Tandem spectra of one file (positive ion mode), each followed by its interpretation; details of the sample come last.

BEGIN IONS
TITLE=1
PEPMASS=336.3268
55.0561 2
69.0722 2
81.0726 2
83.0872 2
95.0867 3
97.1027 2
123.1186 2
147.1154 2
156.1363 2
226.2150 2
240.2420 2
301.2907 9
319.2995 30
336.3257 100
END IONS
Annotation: Mass differences fit NH3 to 319.2995, H2O + NH3 to 301.2907. Ion formula C22H42NO+; adduct and structure open. A better scan would help confirm this. Confidence 0.98. Eluted at 231 s.

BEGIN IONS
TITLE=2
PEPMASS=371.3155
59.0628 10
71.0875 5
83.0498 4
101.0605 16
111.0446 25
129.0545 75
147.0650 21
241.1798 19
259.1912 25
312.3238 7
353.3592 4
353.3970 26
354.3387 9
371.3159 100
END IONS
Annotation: [M+H]+ of C22H42O4; best candidate, uncertain: Di(2-ethylhexyl) adipate, CCCCC(CC)COC(=O)CCCCC(=O)OCC(CC)CCCC. Confidence 0.56. Eluted at 254 s.
Candidates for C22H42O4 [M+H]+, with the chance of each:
- Di(2-ethylhexyl) adipate, CCCCC(CC)COC(=O)CCCCC(=O)OCC(CC)CCCC, p=56%
- Dioctyl adipate, CCCCCCCCOC(=O)CCCCC(=O)OCCCCCCCC, p=12%
- bis(6-methylheptyl) hexanedioate, CC(C)CCCCCOC(=O)CCCCC(=O)OCCCCCC(C)C, p=4%
- something else, p=28%

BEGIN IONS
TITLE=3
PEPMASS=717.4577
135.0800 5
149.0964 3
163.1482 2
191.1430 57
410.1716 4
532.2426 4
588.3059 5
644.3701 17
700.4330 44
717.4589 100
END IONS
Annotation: Mass differences fit NH3 to 700.4330. [M+NH4]+ of C42H57N3O6; best candidate, uncertain: Antioxidant TH-1790, Cc1cc(C(C)(C)C)c(O)c(C)c1Cn1c(=O)n(Cc2c(C)cc(C(C)(C)C)c(O)c2C)c(=O)n(Cc2c(C)cc(C(C)(C)C)c(O)c2C)c1=O. Likely class: Benzene and substituted derivatives. Confidence 0.65. Eluted at 228 s.
Candidates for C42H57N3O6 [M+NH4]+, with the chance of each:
- Antioxidant TH-1790, Cc1cc(C(C)(C)C)c(O)c(C)c1Cn1c(=O)n(Cc2c(C)cc(C(C)(C)C)c(O)c2C)c(=O)n(Cc2c(C)cc(C(C)(C)C)c(O)c2C)c1=O, p=65%
- something else, p=35%

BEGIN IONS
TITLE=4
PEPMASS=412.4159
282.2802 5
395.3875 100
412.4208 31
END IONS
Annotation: Best ion formula, uncertain: C26H54NO2+. Another ion of the same compound would help confirm this. Confidence 0.54. Eluted at 224 s.

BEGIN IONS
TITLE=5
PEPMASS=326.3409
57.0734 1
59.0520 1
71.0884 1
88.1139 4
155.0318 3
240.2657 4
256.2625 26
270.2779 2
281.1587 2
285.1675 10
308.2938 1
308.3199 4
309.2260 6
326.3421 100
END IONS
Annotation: Best ion formula, uncertain: C21H44NO+. A better scan would help confirm this. Eluted at 237 s.

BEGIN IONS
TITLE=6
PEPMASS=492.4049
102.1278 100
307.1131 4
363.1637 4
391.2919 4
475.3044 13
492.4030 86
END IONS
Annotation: Best ion formula, uncertain: C30H54NO4+. A better scan would help confirm this. Confidence 0.78. Eluted at 232 s.

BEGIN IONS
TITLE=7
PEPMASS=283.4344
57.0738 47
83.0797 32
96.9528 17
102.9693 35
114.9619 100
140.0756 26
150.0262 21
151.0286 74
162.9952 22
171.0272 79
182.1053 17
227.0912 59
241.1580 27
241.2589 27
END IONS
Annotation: Unassigned. Eluted at 244 s.

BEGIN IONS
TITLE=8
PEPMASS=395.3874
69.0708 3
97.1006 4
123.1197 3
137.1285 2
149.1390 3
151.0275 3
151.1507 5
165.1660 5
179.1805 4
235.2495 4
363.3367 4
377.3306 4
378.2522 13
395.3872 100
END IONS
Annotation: Best ion formula, uncertain: C26H51O2+. A better scan would help confirm this. Eluted at 224 s.

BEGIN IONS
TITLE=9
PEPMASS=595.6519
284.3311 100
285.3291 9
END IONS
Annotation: Tentative formulas, best first: C39H83N2O+ 0.09. Eluted at 257 s.

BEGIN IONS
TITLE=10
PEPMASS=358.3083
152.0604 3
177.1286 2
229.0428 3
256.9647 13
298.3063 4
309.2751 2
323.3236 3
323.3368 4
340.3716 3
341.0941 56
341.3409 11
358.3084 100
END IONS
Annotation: Best ion formula, uncertain: C22H41NNaO+. Another ion of the same compound would help confirm this. Eluted at 231 s.

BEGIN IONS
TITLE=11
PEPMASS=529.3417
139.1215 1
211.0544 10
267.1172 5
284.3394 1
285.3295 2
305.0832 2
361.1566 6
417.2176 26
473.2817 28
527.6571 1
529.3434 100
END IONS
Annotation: Best ion formula, uncertain: C32H50O4P+. Confidence 0.52. Eluted at 244 s.

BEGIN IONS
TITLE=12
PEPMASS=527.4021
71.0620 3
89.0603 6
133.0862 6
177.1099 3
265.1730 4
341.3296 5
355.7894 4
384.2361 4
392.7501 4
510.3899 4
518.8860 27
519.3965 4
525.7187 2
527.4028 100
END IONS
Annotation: Low-mass fragments fit 133.0862 C6H13O3+, 89.0603 C4H9O2+. Eluted at 225 s.

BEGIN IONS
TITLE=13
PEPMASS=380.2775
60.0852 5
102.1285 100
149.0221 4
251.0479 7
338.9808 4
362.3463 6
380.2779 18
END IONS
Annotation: Low-mass fragments fit 102.1285 C6H16N+. Tentative formulas, best first: C22H38NO4+ 0.30. Eluted at 263 s.

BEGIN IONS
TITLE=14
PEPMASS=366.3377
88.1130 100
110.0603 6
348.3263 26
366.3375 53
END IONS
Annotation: Mass differences fit H2O to 348.3263. Low-mass fragments fit 110.0603 C6H8NO+. Eluted at 249 s.

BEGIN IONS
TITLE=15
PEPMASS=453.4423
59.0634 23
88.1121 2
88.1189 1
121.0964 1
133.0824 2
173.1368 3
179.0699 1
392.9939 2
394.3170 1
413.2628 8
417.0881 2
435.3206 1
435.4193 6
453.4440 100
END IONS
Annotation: Low-mass fragments fit 121.0964 C4H13N2O2+, 88.1121 C5H14N+. Eluted at 226 s.

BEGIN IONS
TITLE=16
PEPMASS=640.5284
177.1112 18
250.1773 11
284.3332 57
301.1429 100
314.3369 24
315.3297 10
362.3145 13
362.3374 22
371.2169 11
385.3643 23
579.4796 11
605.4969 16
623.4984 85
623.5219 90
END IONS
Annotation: Tentative formulas, best first: C36H70N3O6+ 0.08. Eluted at 259 s.

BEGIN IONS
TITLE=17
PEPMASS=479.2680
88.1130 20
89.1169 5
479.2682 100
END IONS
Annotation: Best ion formula, uncertain: C28H41NaO3P+. Another ion of the same compound would help confirm this. Eluted at 224 s.

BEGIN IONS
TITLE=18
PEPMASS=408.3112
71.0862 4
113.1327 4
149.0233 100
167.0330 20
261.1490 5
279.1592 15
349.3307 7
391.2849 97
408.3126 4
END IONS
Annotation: Mass differences fit NH3 to 391.2849. Likely formula C24H38O4 ([M+NH4]+, ion C24H42NO4+). Likely class: Benzene and substituted derivatives. Confidence 0.86. Eluted at 264 s.
Candidates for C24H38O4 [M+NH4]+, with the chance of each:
- Bis(2-ethylhexyl) terephthalate, CCCCC(CC)COC(=O)c1ccc(C(=O)OCC(CC)CCCC)cc1, p=30%
- bis(2-ethylhexyl) benzene-1,3-dicarboxylate, CCCCC(CC)COC(=O)c1cccc(C(=O)OCC(CC)CCCC)c1, p=9%
- dioctyl benzene-1,4-dicarboxylate, CCCCCCCCOC(=O)c1ccc(C(=O)OCCCCCCCC)cc1, p=6%
- bis(6-methylheptyl) benzene-1,3-dicarboxylate, CC(C)CCCCCOC(=O)c1cccc(C(=O)OCCCCCC(C)C)c1, p=4%
- dioctyl benzene-1,3-dicarboxylate, CCCCCCCCOC(=O)c1cccc(C(=O)OCCCCCCCC)c1, p=4%
- something else, p=47%

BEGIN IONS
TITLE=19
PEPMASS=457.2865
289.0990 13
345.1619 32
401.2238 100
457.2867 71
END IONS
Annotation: Mass differences fit C4H8 to 401.2238. Likely formula C28H41O3P ([M+H]+, ion C28H42O3P+). Confidence 0.71. Eluted at 224 s.
Candidates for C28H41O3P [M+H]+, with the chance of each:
- CC(C)(C)c1cc(C(C)(C)C)c2op(O)oc3c(C(C)(C)C)cc(C(C)(C)C)cc3c2c1, p=27%
- something else, p=73%

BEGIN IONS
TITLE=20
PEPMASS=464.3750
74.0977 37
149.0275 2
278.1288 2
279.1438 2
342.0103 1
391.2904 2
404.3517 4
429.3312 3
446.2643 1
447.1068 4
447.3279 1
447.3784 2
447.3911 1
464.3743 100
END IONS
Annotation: Best ion formula, uncertain: C28H50NO4+. A better scan would help confirm this. Eluted at 235 s.

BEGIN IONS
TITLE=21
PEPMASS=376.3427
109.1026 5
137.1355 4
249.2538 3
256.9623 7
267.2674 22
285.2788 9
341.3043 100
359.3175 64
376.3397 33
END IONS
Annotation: Mass differences fit NH3 to 359.3175, H2O + NH3 to 341.3043. Tentatively the lipid MG 18:0 (C21H42O4, [M+NH4]+). A better scan would help confirm this. Confidence 0.52. Eluted at 223 s.

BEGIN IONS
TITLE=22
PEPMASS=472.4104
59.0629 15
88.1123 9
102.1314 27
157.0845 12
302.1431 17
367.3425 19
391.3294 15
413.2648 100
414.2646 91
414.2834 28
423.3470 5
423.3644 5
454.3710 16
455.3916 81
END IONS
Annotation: Best ion formula, uncertain: C29H55NNaO2+. Another ion of the same compound would help confirm this. Much of the strong signal is not assigned to this ion. Eluted at 232 s.

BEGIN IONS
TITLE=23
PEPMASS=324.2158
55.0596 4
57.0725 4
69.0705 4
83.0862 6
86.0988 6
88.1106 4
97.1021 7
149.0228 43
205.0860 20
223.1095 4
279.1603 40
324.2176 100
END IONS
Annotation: Best ion formula, uncertain: C18H30NO4+. A better scan would help confirm this. Confidence 0.89. Eluted at 258 s.

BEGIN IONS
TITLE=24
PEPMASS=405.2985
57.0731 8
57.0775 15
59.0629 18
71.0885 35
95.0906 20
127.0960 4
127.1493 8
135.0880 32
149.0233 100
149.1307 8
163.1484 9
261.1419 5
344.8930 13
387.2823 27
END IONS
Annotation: Ion formula C25H41O4+; adduct and structure open. Eluted at 263 s.

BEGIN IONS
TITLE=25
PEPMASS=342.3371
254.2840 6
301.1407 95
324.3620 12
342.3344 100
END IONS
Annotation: Best ion formula, uncertain: C21H44NO2+. Eluted at 255 s.

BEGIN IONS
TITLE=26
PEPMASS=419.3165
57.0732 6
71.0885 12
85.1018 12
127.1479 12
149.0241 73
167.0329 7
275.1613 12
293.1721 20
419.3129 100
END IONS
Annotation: Likely formula C26H42O4 ([M+H]+, ion C26H43O4+). Likely class: Benzene and substituted derivatives. A better scan would help confirm this. Confidence 0.76. Eluted at 264 s.
Candidates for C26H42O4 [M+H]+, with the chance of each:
- Diisononyl phthalate, CC(C)CCCCCCOC(=O)c1ccccc1C(=O)OCCCCCCC(C)C, p=12%
- 2-(15-methylheptadecoxycarbonyl)benzoic acid, CCC(C)CCCCCCCCCCCCCCOC(=O)c1ccccc1C(=O)O, p=11%
- 2-(16-methylheptadecoxycarbonyl)benzoic acid, CC(C)CCCCCCCCCCCCCCCOC(=O)c1ccccc1C(=O)O, p=8%
- bis(4,5-dimethylheptyl) benzene-1,2-dicarboxylate, CCC(C)C(C)CCCOC(=O)c1ccccc1C(=O)OCCCC(C)C(C)CC, p=6%
- CCCCCCCCCCCCOC(=O)c1ccccc1C(=O)OC(C)C(C)(C)C, p=4%
- something else, p=59%

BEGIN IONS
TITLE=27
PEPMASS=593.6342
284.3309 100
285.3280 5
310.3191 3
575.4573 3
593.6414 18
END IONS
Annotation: Best ion formula, uncertain: C39H81N2O+. A better scan would help confirm this. Confidence 0.82. Eluted at 243 s.

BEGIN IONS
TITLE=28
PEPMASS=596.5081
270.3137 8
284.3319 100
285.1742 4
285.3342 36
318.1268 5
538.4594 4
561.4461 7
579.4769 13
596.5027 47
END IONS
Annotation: Best ion formula, uncertain: C32H70NO8+. A better scan would help confirm this. Confidence 0.75. Eluted at 264 s.

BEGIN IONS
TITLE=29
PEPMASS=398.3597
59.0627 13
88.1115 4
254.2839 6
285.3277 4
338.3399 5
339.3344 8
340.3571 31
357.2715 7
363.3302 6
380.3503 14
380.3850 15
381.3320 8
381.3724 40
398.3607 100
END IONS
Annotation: Mass differences fit NH3 to 381.3320, H2O to 380.3503, C2H4O2 to 338.3399. Low-mass fragments fit 88.1115 C5H14N+. Eluted at 256 s.

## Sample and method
Organism: Mus musculus
Study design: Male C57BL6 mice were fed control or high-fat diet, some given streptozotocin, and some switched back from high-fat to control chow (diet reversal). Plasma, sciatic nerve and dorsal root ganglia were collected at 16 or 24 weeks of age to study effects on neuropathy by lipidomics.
Run details: treatment: high-fat diet, diet reversed to control; material: sciatic nerve; strain: C57BL/6; time: 24 weeks of age
Data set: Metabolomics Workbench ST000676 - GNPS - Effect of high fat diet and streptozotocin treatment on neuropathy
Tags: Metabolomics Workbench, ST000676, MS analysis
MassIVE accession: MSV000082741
